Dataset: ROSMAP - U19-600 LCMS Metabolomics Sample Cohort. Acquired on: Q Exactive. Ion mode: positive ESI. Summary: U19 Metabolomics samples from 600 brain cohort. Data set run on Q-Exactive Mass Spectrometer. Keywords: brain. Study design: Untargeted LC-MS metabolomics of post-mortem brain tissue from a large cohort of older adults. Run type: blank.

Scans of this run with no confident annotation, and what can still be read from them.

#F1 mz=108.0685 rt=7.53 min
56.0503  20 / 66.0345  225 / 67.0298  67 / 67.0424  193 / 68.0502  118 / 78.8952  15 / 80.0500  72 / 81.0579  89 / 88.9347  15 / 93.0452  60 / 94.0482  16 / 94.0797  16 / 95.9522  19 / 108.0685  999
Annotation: Precursor loses HCN to 81.0579. No confident formula. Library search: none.

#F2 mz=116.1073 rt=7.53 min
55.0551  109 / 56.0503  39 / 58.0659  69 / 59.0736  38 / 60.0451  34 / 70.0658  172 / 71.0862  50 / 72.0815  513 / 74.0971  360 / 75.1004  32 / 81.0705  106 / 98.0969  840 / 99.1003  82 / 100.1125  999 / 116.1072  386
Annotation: Precursor loses H2O to 98.0969, H2O + NH3 to 81.0705, C2H2O to 74.0971, C2H6O to 70.0658. The ion is C6H14NO+. Likely class: Organooxygen compounds.

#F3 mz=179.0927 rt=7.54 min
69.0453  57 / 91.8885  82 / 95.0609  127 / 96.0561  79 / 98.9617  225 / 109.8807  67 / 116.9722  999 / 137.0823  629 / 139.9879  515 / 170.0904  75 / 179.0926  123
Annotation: Precursor loses C2H2O to 137.0823. The ion is C8H11N4O+. This scan alone may not settle the call. Much of the strong signal is not assigned to this ion.

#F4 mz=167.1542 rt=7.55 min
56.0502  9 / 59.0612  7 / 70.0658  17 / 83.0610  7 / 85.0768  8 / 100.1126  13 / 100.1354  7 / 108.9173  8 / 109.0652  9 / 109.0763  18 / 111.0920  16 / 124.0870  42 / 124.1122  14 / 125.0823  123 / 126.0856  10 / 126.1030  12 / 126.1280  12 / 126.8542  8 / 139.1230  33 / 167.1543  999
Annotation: Precursor loses C2H4 to 139.1230, C4H8 to 111.0920. Ion formula probably C10H19N2+. The call may need more than this one scan.

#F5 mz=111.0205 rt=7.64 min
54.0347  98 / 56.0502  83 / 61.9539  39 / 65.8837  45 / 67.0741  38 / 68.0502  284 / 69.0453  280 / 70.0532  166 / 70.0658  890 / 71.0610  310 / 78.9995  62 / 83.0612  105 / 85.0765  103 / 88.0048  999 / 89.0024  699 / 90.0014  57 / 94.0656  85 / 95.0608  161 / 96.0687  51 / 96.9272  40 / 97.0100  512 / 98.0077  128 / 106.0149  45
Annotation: No confident formula. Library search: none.

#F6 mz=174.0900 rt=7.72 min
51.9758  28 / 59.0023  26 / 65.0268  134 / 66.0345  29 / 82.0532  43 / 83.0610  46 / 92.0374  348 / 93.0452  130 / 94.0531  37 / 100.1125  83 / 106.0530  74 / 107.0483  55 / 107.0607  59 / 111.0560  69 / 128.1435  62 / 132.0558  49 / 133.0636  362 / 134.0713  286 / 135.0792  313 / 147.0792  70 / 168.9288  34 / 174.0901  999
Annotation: Precursor loses HCN to 147.0792. No confident formula. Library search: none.

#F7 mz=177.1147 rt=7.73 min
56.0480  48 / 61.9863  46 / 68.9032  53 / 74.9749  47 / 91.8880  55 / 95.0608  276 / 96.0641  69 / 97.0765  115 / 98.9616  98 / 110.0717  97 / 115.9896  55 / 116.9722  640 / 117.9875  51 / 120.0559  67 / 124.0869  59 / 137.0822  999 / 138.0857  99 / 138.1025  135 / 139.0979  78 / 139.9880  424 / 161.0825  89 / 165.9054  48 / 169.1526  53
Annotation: Likely formula C9H12N4 ([M+H]+, ion C9H13N4+). This scan alone may not settle the call.

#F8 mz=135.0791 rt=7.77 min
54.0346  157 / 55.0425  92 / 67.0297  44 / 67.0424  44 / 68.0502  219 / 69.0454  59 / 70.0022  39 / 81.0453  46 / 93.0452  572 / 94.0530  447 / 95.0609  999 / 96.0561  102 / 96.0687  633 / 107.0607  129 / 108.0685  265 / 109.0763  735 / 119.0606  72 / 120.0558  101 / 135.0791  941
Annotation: Precursor loses HCN to 108.0685. No confident formula. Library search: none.

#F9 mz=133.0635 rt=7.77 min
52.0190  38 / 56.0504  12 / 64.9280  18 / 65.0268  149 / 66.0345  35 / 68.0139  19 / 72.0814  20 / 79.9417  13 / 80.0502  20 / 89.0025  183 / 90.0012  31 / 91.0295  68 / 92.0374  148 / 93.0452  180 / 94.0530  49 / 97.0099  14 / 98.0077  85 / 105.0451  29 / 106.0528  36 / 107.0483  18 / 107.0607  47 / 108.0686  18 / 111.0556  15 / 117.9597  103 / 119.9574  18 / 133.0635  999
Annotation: Precursor loses HCN to 106.0528. No confident formula. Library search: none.

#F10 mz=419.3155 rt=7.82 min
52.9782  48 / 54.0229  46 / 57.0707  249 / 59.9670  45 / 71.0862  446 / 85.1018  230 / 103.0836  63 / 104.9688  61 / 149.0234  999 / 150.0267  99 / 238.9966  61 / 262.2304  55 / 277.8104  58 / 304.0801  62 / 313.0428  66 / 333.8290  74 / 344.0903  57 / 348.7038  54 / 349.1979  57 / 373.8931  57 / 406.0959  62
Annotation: Ion formula probably C26H43O4+. This scan alone may not settle the call.
Structure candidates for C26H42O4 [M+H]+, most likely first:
Diisononyl phthalate, CC(C)CCCCCCOC(=O)c1ccccc1C(=O)OCCCCCCC(C)C, p=0.30
Bis(3,5,5-trimethylhexyl) phthalate, CC(CCOC(=O)c1ccccc1C(=O)OCCC(C)CC(C)(C)C)CC(C)(C)C, p=0.05
CC(C)CCCCCCCOC(=O)c1ccccc1C(=O)OCCCCCC(C)C, p=0.03
something else, p=0.62

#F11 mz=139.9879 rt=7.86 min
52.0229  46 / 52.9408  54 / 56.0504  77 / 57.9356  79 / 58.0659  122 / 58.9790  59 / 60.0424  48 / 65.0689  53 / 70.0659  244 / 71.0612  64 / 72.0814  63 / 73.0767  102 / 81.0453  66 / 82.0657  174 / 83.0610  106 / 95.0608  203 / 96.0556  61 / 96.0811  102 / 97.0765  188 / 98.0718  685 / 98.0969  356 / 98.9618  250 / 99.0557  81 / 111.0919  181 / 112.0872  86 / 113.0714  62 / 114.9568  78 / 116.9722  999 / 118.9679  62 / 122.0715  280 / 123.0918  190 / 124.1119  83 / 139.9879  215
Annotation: Reads as inorganic or metal-containing ion. This scan alone may not settle the call.

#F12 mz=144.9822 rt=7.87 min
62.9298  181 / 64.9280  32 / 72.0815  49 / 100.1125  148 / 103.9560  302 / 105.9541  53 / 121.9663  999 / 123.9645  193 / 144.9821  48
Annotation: Reads as inorganic or metal-containing ion.

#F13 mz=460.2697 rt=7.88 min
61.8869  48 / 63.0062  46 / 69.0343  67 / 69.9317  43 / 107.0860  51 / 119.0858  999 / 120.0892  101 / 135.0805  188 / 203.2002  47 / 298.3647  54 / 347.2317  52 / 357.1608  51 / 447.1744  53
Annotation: Ion formula probably C26H38NO6+. This scan alone may not settle the call.

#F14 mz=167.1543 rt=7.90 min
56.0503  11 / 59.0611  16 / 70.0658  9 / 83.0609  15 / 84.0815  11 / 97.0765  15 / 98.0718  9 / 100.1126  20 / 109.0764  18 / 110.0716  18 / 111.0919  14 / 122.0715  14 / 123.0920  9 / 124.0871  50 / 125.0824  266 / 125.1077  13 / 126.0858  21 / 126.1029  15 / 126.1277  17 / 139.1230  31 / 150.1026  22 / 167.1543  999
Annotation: Precursor loses C2H4 to 139.1230. Ion formula probably C10H19N2+. This scan alone may not settle the call.

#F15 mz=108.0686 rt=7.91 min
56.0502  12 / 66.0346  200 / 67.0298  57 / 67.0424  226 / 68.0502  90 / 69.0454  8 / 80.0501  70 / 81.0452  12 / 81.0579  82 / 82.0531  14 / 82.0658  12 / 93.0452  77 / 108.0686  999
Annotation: Precursor loses HCN to 81.0579. No confident formula. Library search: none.

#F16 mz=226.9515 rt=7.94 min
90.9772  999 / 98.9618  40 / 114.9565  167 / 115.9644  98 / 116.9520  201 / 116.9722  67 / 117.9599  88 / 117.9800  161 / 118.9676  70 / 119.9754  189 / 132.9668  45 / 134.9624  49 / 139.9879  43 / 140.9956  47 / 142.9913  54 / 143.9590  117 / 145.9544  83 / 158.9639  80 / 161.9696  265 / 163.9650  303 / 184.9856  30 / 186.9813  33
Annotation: Reads as inorganic or metal-containing ion.
